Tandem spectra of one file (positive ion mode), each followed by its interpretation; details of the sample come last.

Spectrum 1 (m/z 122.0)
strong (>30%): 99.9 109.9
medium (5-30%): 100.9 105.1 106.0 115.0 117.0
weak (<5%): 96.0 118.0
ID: Likely inorganic or metal-containing ion. Eluted at 11.4 min.

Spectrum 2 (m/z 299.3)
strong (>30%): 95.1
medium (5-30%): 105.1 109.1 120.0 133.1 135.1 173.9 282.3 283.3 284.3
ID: Best ion formula, uncertain: C18H35O3+. Eluted at 11.1 min.

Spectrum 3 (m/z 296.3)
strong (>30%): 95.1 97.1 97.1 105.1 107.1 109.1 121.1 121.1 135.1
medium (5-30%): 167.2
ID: Best ion formula, uncertain: C18H34NO2+. A better scan would help confirm this. Eluted at 11.8 min.

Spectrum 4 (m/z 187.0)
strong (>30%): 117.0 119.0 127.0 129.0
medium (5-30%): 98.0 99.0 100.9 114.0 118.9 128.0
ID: Likely inorganic or metal-containing ion. Eluted at 11.0 min.

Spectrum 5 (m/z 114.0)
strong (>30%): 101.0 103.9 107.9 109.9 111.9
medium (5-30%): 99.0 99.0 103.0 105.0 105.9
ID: Likely inorganic or metal-containing ion. Eluted at 11.6 min.

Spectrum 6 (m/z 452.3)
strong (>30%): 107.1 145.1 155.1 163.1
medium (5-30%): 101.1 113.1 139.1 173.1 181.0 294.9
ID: Best ion formula, uncertain: C22H46NO8+. Eluted at 11.8 min.

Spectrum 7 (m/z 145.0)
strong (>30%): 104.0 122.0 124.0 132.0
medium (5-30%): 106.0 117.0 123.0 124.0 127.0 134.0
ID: Likely inorganic or metal-containing ion. Eluted at 11.7 min.

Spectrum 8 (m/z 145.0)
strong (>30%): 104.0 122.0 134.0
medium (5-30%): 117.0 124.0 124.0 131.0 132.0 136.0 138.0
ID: Likely inorganic or metal-containing ion. Eluted at 11.6 min.

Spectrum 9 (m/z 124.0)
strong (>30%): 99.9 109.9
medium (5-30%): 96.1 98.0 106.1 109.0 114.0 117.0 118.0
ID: Likely inorganic or metal-containing ion. Eluted at 11.2 min.

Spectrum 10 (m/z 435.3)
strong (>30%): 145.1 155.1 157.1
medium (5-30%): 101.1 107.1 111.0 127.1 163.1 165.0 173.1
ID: Best ion formula, uncertain: C22H43O8+. Eluted at 11.8 min.
Chance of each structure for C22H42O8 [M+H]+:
- CCCCCCCCCCCC(=O)OCC(O)C1OCC(OCCO)C1OCCO (0.46)
- Bis[2-(2-butoxyethoxy)ethyl] hexandioate, CCCCOCCOCCOC(=O)CCCCC(=O)OCCOCCOCCCC (0.05)
- not listed (0.49)

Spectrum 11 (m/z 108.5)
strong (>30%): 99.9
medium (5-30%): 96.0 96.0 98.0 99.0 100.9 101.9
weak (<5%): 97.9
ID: Likely inorganic or metal-containing ion. Eluted at 11.5 min.

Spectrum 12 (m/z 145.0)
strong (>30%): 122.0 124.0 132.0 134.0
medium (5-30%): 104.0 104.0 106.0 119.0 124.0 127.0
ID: Likely inorganic or metal-containing ion. Eluted at 11.2 min.

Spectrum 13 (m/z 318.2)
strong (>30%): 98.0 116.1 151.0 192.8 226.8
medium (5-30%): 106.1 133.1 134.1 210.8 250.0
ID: Best ion formula, uncertain: C18H33NNaO2+. Another ion of the same compound would help confirm this. Eluted at 11.6 min.

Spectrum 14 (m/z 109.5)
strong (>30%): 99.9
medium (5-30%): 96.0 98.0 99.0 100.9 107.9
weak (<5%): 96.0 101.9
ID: Likely inorganic or metal-containing ion. Eluted at 11.4 min.

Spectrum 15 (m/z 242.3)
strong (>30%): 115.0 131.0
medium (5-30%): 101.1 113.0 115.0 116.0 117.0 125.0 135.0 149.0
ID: Best ion formula, uncertain: C16H36N+. Eluted at 11.5 min.

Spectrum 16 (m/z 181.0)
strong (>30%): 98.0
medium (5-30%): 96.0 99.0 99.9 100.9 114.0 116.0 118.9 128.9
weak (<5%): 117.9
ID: Likely inorganic or metal-containing ion. Eluted at 11.2 min.

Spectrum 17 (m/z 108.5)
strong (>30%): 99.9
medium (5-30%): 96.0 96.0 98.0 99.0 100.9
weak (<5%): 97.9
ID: Likely inorganic or metal-containing ion. Eluted at 11.5 min.

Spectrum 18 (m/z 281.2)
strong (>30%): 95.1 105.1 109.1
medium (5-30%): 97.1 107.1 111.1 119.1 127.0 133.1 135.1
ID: Best ion formula, uncertain: C18H33O2+. Eluted at 11.1 min.

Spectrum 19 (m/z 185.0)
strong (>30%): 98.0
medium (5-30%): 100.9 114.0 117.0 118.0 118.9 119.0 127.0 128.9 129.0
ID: Likely inorganic or metal-containing ion. Eluted at 11.4 min.

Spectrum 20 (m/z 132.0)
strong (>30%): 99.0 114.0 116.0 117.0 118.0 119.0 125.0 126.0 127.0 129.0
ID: Likely inorganic or metal-containing ion. Eluted at 11.6 min.

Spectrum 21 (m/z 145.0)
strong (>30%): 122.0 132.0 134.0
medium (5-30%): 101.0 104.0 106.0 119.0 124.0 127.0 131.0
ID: Likely inorganic or metal-containing ion. Eluted at 11.8 min.

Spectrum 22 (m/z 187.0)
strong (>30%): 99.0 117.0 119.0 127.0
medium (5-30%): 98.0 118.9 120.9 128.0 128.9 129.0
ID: Likely inorganic or metal-containing ion. Eluted at 11.2 min.

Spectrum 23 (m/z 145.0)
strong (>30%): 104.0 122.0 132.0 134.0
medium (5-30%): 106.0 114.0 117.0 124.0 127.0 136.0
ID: Likely inorganic or metal-containing ion. Eluted at 11.2 min.

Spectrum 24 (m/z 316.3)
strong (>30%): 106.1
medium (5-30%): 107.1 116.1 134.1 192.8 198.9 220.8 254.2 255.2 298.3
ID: Best ion formula, uncertain: C18H38NO3+. Eluted at 11.7 min.
Chance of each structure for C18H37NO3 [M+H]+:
- N-[2-(2-hydroxyethoxy)ethyl]tetradecanamide, CCCCCCCCCCCCCC(=O)NCCOCCO (0.13)
- not listed (0.87)

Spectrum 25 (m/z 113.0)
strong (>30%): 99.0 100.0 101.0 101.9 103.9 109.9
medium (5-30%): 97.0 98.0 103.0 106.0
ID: Likely inorganic or metal-containing ion. Eluted at 11.4 min.

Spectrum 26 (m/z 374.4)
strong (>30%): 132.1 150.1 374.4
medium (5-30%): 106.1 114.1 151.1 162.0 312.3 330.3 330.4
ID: Best ion formula, uncertain: C22H48NO3+. Eluted at 11.2 min.
Chance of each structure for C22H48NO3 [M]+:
- hexadecyl-tris(2-hydroxyethyl)azanium, CCCCCCCCCCCCCCCC[N+](CCO)(CCO)CCO (0.13)
- not listed (0.87)

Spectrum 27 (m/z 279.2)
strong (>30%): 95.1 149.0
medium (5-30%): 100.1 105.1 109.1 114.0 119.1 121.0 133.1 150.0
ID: Best ion formula, uncertain: C18H31O2+. Eluted at 11.4 min.

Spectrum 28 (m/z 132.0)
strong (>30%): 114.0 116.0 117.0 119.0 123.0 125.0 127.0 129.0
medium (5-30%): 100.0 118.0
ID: Likely inorganic or metal-containing ion. Eluted at 11.5 min.

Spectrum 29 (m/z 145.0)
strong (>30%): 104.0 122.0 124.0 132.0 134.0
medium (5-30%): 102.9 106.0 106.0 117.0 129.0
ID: Likely inorganic or metal-containing ion. Eluted at 11.4 min.

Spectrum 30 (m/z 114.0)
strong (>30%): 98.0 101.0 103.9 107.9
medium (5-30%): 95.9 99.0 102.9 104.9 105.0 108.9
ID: Likely inorganic or metal-containing ion. Eluted at 11.2 min.

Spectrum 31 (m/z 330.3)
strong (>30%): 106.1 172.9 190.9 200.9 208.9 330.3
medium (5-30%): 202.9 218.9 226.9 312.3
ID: Best ion formula, uncertain: C20H44NO2+. A better scan would help confirm this. Eluted at 11.4 min.

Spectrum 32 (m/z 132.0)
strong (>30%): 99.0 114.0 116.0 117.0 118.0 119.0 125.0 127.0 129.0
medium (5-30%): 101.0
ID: Likely inorganic or metal-containing ion. Eluted at 11.6 min.

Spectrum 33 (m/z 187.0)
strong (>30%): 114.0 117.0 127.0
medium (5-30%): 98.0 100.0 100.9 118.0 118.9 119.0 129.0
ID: Likely inorganic or metal-containing ion. A better scan would help confirm this. Eluted at 11.3 min.

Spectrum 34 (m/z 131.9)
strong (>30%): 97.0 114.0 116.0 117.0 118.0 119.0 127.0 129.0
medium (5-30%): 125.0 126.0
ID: Likely inorganic or metal-containing ion. Eluted at 11.3 min.

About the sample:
MS platform: compact
Run type: blank
Method: LC-MS/MS, Bruker compact
Project: 20200304 WT laeA P.solitum extracts
Repository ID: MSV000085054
